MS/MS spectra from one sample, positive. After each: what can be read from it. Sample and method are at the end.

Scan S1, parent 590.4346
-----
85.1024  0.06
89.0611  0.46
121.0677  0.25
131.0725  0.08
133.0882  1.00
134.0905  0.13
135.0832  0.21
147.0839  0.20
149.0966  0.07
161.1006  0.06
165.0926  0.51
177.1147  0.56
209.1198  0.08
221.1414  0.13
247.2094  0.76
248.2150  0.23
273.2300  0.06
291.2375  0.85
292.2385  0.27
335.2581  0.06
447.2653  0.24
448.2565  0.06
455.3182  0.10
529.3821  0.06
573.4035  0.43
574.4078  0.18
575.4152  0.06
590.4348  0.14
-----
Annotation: Neutral losses: NH3 to 573.4035. Small ions: 85.1024 C6H13+. Retention time: 415 s.

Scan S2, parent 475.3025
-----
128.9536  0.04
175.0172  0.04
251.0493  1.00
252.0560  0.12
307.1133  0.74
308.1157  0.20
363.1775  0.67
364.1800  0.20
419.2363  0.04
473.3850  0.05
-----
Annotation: C28H44O4P+; most likely C28H43O4P as [M+H]+. No structure assigned. Retention time: 468 s.

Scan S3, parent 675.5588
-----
109.1016  0.05 [C8H13+]
135.1171  0.03
149.1341  0.06
175.1473  0.03
193.1244  0.06
195.1344  0.07
203.1836  0.05
215.1809  0.05 [C16H23+]
221.1574  0.06
247.1703  0.07 [C16H23O2+]
261.1854  0.08 [C17H25O2+]
265.2548  0.04
275.2004  0.04
283.2653  0.13 [C18H35O2+]
339.2688  0.06 [C24H35O+]
357.2815  1.00 [C24H37O2+]
358.2832  0.33
359.2881  0.08
536.5421  0.31
537.5475  0.13
538.5664  0.03
673.4951  0.04
-----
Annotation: C42H75O6+; most likely C42H74O6 as [M+H]+. No structure assigned. Class: Steroids and steroid derivatives. Confidence 0.85. Retention time: 567 s.
Chance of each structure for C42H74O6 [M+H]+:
0.08 CCCCCCC(O)CCCCCCCCCCC(=O)OC1CCC2(C)C(CCC3C2CC(O)C2(C)C(C(C)CCC(=O)O)CCC32)C1 (in silico)
0.06 CCCCCCC(O)CCCCCCCCCCC(=O)OC1CCC2(C)C(C1)CC(O)C1C2CCC2(C)C(C(C)CCC(=O)O)CCC12 (in silico)
0.86 other

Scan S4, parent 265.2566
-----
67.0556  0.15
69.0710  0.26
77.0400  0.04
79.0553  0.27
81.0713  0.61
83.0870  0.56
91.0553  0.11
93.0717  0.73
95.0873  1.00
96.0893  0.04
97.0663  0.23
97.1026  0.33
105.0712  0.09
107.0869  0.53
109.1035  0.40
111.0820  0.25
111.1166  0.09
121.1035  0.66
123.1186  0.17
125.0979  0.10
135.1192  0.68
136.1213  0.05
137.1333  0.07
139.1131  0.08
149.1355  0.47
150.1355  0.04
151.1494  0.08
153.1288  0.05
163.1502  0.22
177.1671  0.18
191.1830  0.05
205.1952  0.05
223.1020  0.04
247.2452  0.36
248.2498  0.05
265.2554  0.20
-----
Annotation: Neutral losses: H2O to 247.2452. Retention time: 423 s.

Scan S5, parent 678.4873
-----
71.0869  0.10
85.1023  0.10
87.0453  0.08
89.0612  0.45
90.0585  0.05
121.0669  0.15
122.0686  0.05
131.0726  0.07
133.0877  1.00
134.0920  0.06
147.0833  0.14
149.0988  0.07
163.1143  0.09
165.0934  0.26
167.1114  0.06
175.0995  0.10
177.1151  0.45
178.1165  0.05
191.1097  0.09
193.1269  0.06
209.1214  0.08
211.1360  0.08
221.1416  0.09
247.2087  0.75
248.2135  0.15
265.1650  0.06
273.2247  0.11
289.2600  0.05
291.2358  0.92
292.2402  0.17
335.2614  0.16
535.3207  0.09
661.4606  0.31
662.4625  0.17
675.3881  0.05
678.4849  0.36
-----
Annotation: Neutral losses: NH3 to 661.4606. Small ions: 87.0453 C4H7O2+, 85.1023 C6H13+. Retention time: 419 s.

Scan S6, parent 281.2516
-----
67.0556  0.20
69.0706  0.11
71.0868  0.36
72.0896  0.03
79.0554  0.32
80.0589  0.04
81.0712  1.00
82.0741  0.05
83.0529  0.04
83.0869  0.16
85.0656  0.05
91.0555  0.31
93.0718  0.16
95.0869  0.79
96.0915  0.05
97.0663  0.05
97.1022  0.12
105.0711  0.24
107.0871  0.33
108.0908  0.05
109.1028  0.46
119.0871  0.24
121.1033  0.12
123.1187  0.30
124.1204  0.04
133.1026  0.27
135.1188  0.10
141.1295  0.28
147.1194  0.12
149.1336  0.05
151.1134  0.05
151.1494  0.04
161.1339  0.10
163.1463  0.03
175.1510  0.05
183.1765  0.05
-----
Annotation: Small ions: 79.0554 C6H7+, 71.0868 C5H11+, 69.0706 C5H9+. Retention time: 433 s.

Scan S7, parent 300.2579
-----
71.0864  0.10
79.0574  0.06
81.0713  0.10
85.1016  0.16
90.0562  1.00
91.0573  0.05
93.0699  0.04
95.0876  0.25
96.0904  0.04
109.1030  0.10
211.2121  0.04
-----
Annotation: Small ions: 90.0562 C3H8NO2+, 85.1016 C6H13+, 71.0864 C5H11+. Retention time: 418 s.

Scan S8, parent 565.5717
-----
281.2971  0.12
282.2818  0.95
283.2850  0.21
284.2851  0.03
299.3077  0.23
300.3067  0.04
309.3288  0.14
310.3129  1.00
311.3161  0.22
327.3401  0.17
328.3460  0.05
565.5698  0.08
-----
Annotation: Best ion formula, uncertain: C36H73N2O2+. The call may need more than this one scan. Retention time: 568 s.

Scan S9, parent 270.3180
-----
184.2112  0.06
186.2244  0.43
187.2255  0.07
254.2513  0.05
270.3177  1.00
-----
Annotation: Composition C18H40N+; not identified further. A better scan would help confirm this. Retention time: 606 s.

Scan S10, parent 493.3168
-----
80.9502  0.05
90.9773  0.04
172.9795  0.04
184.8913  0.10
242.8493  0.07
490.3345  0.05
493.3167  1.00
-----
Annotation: Best ion formula, uncertain: C26H46NaO7+. This ion alone may not settle the call. Retention time: 608 s.

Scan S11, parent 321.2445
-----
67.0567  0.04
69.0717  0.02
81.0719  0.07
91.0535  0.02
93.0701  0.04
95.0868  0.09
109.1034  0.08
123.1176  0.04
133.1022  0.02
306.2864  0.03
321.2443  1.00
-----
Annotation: Composition C20H33O3+; not identified further. Retention time: 431 s.

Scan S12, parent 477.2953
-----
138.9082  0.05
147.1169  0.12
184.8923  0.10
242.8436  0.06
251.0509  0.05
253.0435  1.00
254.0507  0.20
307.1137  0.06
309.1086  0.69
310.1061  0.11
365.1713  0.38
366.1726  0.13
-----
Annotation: Small ions: 147.1169 C11H15+. Candidate ion formulas, none certain: C26H41N2O6+ (67% of fragment height). Retention time: 572 s.

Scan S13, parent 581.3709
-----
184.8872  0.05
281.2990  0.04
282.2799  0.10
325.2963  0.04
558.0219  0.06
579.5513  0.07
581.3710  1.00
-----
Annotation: Best ion formula, uncertain: C30H54NaO9+. This ion alone may not settle the call. Retention time: 592 s.

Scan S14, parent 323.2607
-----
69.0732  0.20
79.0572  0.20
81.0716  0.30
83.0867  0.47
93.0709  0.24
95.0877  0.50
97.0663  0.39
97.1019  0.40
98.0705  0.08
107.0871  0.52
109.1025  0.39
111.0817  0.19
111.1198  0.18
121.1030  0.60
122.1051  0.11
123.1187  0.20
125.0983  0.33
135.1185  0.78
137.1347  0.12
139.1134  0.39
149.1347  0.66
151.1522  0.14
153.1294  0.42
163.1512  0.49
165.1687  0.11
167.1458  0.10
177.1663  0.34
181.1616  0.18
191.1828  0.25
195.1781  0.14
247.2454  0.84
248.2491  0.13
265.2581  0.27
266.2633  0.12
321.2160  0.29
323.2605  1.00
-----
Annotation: Small ions: 111.0817 C7H11O+, 97.1019 C7H13+, 93.0709 C7H9+, 83.0867 C6H11+. Retention time: 421 s.

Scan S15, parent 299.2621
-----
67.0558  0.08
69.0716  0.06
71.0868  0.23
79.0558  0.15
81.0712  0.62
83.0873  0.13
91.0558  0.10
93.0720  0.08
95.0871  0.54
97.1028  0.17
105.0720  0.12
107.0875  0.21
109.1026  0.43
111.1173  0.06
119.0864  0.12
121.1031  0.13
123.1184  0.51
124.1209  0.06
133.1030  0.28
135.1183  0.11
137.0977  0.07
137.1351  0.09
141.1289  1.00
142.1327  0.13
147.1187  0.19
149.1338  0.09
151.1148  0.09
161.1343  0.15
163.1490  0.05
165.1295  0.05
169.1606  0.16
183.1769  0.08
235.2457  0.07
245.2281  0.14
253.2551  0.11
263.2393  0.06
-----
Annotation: Neutral losses: CH2O2 to 253.2551. Small ions: 81.0712 C6H9+, 71.0868 C5H11+. Retention time: 431 s.

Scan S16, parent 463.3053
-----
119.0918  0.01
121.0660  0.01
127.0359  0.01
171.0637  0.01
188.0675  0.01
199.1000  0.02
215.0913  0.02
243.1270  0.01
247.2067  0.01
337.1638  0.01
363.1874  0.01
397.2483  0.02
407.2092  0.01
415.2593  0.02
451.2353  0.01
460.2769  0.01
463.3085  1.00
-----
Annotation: Best ion formula, uncertain: C27H43O6+. A better scan would help confirm this. Retention time: 416 s.

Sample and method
Organism: Homo sapiens
Instrument: maXis
Preparation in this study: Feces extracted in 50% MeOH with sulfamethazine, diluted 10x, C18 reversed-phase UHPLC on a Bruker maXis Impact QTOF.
Method: C18 RP-UHPLC, Bruker maXis Impact
Material: feces
Treatment: with buffer
Extract: 50% methanol
Clinical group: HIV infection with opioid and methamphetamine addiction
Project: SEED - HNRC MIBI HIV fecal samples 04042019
